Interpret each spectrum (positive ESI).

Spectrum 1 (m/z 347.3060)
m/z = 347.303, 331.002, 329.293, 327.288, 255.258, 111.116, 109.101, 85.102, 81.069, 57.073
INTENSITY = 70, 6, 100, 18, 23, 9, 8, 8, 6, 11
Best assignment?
Neutral losses: H2O to 329.293. Ranked ion formulas (unconfirmed): C22H39N2O+ (48% of fragment height). Top candidate: [M+H]+ of C22H38N2O. If C22H39N2O+: assigned ions: 329.293 C22H37N2+, 111.116 C8H15+, 109.101 C8H13+, 85.102 C6H13+, 81.069 C6H9+. Elutes at 3.2 min.

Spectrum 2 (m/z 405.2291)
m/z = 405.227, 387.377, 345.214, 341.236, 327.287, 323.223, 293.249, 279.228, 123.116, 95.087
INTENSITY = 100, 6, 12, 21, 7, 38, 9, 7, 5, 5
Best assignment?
Low-mass fragments fit 123.116 C9H15+. Elutes at 3.2 min.

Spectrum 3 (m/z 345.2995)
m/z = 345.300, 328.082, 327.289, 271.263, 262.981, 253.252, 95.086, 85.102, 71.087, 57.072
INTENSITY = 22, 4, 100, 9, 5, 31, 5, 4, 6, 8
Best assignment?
Tentatively the lipid MG 17:0 (C20H40O4, [M+H]+). (p = 0.62). Elutes at 3.3 min.
Assigned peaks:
345.300 = C20H41O4+ (precursor)
327.289 = C20H39O3+ (H2O lost)
271.263 = C17H35O2+ (C3H6O2 lost)
253.252 = C17H33O+ (C3H8O3 lost)
95.086 = C7H11+
85.102 = C6H13+

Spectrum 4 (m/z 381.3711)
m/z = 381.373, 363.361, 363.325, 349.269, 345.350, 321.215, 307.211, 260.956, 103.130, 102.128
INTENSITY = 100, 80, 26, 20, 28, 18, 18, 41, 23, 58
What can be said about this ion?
Ion formula probably C25H49O2+. Elutes at 3.3 min.

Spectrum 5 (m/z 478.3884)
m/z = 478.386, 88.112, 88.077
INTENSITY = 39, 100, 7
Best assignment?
Ion formula probably C29H52NO4+. Class: Steroids and steroid derivatives. (p = 0.89). Elutes at 3.4 min.
Assigned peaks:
478.386 = C29H52NO4+ (precursor)
88.112 = C5H14N+

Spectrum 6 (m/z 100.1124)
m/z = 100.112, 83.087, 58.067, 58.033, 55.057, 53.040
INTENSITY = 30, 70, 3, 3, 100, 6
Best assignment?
Ion formula C6H14N+; adduct and structure open. Elutes at 3.5 min.

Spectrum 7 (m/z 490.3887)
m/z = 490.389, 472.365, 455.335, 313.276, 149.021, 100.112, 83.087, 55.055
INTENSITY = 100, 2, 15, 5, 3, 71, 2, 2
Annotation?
Ion C30H52NO4+, likely [M+H]+ of C30H51NO4; structure open. Class: Steroids and steroid derivatives. (p = 0.74). Elutes at 3.5 min.
Assigned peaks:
490.389 = C30H52NO4+ (precursor)
100.112 = C6H14N+

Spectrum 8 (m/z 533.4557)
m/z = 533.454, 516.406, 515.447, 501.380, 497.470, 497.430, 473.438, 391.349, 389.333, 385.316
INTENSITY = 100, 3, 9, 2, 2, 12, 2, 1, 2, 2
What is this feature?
Neutral losses: H2O to 515.447. Elutes at 3.5 min.

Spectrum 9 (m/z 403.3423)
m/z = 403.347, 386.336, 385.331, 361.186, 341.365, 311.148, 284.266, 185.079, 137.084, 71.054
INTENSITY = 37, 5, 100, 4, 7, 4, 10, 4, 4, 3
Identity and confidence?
Ion C23H47O5+, likely [M+H]+ of C23H46O5; structure open. Class: Fatty Acyls. A better scan would help confirm this. (p = 0.90). Elutes at 3.5 min.
Assigned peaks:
385.331 = C23H45O4+ (H2O lost)
Structure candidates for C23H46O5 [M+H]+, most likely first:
0.13 [3-hydroxy-2,2-bis(hydroxymethyl)propyl] octadecanoate, CCCCCCCCCCCCCCCCCC(=O)OCC(CO)(CO)CO
0.03 CC(CCC(C(=O)OCC(CO)(CO)CO)C(C)CC(C)(C)C)CC(C)(C)C
0.84 none of these

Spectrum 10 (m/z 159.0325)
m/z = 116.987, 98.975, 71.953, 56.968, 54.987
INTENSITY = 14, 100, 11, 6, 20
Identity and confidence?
Reads as inorganic or metal-containing ion. (p = 0.80). Elutes at 3.5 min.

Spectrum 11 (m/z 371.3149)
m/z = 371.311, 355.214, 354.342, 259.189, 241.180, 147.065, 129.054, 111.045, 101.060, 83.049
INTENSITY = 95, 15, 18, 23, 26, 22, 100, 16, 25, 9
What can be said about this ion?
Ranked ion formulas (unconfirmed): C22H43O4+ (48% of fragment height). Top candidate: [M+H]+ of C22H42O4. If C22H43O4+: fragments: 259.189 C14H27O4+, 241.180 C14H25O3+, 147.065 C6H11O4+, 129.054 C6H9O3+, 101.060 C5H9O2+, 83.049 C5H7O+. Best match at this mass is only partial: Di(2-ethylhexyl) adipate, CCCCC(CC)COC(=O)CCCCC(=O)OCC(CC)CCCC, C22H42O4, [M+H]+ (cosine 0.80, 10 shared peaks). Elutes at 3.6 min.

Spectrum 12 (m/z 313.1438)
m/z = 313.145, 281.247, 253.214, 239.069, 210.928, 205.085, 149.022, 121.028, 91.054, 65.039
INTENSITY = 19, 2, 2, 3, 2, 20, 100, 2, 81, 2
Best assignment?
[M+H]+ of C19H20O4; probably Benzyl butyl phthalate, CCCCOC(=O)c1ccccc1C(=O)OCc1ccccc1 or a near isomer. Class: Benzene and substituted derivatives. (p = 0.81). Elutes at 3.7 min.
Assigned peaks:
313.145 = C19H21O4+ (precursor)
205.085 = C12H13O3+ (C7H8O lost)
149.022 = C8H5O3+ (C11H16O lost)
91.054 = C7H7+
Structure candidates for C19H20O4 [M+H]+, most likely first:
0.45 Benzyl butyl phthalate, CCCCOC(=O)c1ccccc1C(=O)OCc1ccccc1
0.55 none of these

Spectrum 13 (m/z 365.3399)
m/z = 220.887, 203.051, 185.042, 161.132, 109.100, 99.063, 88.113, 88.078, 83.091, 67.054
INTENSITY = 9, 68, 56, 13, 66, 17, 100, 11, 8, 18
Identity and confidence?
Low-mass fragments fit 161.132 C12H17+, 88.113 C5H14N+, 67.054 C5H7+. Elutes at 3.7 min.

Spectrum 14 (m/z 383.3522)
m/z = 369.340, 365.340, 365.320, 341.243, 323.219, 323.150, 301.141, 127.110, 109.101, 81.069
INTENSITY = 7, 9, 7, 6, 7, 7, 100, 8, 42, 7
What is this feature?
Low-mass fragments fit 109.101 C8H13+, 81.069 C6H9+. Elutes at 3.7 min.

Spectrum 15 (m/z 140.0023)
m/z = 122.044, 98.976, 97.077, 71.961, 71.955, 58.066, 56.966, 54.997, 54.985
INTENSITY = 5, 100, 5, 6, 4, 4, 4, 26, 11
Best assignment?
Reads as inorganic or metal-containing ion. (p = 0.80). Elutes at 3.7 min.

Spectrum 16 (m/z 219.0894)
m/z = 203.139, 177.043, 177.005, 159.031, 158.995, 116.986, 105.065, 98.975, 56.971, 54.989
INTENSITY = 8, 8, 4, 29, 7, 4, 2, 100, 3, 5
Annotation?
Reads as metal adduct ion. (p = 0.71). Elutes at 3.7 min.

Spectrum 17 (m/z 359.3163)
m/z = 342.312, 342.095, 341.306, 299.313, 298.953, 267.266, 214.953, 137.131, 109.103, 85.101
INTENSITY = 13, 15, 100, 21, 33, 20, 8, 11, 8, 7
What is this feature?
Probably MG 18:0, C21H42O4, as [M+H]+. A better scan would help confirm this. (p = 0.70). Elutes at 3.7 min.
Assigned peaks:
341.306 = C21H41O3+ (H2O lost)
267.266 = C18H35O+ (C3H8O3 lost)
137.131 = C10H17+
85.101 = C6H13+

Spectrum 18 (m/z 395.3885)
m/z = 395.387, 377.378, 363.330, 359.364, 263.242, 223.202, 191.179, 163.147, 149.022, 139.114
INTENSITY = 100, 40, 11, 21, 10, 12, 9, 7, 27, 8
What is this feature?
Ion formula probably C26H51O2+. (p = 0.86). Elutes at 3.7 min.
Assigned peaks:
395.387 = C26H51O2+ (precursor)
377.378 = C26H49O+ (H2O lost)
359.364 = C26H47+ (2 H2O lost)
191.179 = C14H23+
163.147 = C12H19+

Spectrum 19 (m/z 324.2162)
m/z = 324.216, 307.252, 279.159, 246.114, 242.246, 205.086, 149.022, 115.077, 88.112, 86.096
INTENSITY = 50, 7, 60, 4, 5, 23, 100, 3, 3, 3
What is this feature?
Ion formula probably C18H30NO4+. The call may need more than this one scan. (p = 0.70). Elutes at 3.8 min.
Assigned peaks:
324.216 = C18H30NO4+ (precursor)
279.159 = C16H23O4+ (C2H7N lost)
149.022 = C8H5O3+ (C10H25NO lost)
Structure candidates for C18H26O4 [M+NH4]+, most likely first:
0.24 Dipentyl phthalate, CCCCCOC(=O)c1ccccc1C(=O)OCCCCC
0.76 none of these

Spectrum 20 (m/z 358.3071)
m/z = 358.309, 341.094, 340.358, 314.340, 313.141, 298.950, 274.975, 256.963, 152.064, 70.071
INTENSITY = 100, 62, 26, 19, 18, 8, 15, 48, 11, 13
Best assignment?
Ion formula C22H41NNaO+; adduct and structure open. Another ion of the same compound would help confirm this. Elutes at 3.9 min.

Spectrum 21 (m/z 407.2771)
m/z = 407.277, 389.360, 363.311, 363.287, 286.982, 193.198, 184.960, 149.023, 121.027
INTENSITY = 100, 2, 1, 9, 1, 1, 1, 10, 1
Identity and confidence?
Neutral losses: CO2 to 363.287. Ranked ion formulas (unconfirmed): C24H39O5+ (50% of fragment height); C22H40NaO5+ (59% of fragment height). Elutes at 3.9 min.

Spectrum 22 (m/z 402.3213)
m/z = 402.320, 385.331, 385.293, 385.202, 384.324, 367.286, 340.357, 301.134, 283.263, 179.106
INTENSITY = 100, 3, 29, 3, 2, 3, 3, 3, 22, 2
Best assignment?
Ion formula probably C22H44NO5+. (p = 0.69). Elutes at 3.9 min.
Assigned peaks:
402.320 = C22H44NO5+ (precursor)
385.293 = C22H41O5+ (NH3 lost)
367.286 = C22H39O4+ (H2O + NH3 lost)
283.263 = C18H35O2+ (C4H9NO3 lost)
179.106 = C11H15O2+

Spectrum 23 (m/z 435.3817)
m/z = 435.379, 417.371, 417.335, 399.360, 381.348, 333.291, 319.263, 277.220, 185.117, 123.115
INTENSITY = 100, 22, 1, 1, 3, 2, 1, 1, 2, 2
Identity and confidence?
Ion formula probably C28H51O3+. (p = 0.79). Elutes at 3.9 min.
Assigned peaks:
435.379 = C28H51O3+ (precursor)
417.371 = C28H49O2+ (H2O lost)
399.360 = C28H47O+ (2 H2O lost)
381.348 = C28H45+ (3 H2O lost)
319.263 = C21H35O2+ (C7H16O lost)
185.117 = C10H17O3+

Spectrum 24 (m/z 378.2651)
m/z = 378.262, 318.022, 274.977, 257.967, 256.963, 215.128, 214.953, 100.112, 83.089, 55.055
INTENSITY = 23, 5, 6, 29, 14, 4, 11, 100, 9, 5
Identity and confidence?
Ion C22H36NO4+, likely [M+H]+ of C22H35NO4; structure open. Class: Benzene and substituted derivatives. (p = 0.84). Elutes at 4.0 min.
Assigned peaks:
378.262 = C22H36NO4+ (precursor)
215.128 = C11H19O4+ (C11H17N lost)
100.112 = C6H14N+
55.055 = C4H7+

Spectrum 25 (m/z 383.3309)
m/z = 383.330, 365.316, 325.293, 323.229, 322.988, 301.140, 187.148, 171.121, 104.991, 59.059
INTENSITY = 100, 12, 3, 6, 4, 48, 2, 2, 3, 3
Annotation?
Ion formula probably C27H43O+. Elutes at 4.0 min.

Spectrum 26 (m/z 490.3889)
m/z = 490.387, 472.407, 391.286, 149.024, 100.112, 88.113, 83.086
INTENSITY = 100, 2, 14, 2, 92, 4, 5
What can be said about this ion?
Ion C30H52NO4+, likely [M+H]+ of C30H51NO4; structure open. (p = 0.87). Elutes at 4.0 min.
Assigned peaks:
490.387 = C30H52NO4+ (precursor)
100.112 = C6H14N+
83.086 = C6H11+

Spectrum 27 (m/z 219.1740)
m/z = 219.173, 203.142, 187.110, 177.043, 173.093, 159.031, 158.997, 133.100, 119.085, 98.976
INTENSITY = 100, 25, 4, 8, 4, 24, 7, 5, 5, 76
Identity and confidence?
Ion formula probably C15H23O+. The call may need more than this one scan. Elutes at 4.2 min.

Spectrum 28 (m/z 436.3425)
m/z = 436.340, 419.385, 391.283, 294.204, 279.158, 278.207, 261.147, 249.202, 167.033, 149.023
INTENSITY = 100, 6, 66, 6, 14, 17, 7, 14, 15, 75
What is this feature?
Ion formula probably C26H46NO4+. Class: Benzene and substituted derivatives. (p = 0.77). Elutes at 4.2 min.
Assigned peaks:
436.340 = C26H46NO4+ (precursor)
391.283 = C24H39O4+ (C2H7N lost)
294.204 = C17H28NO3+ (C9H18O lost)
279.158 = C16H23O4+ (C10H23N lost)
167.033 = C8H7O4+
149.023 = C8H5O3+

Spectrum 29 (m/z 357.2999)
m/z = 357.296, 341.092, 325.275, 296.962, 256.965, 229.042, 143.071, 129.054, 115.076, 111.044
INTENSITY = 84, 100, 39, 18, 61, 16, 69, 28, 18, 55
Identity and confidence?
Ion formula probably C21H41O4+. Elutes at 4.2 min.

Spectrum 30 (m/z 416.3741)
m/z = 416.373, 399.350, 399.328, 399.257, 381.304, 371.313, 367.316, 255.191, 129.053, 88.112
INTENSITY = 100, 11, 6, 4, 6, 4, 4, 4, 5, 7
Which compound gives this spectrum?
Ion formula probably C24H50NO4+. Elutes at 4.2 min.

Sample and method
Sample origin: Homo sapiens
Preparation in this study: Serum lipid extraction.
Material: serum
Clinical group: benign multiple sclerosis
Method: LC-QTOF positive mode
Data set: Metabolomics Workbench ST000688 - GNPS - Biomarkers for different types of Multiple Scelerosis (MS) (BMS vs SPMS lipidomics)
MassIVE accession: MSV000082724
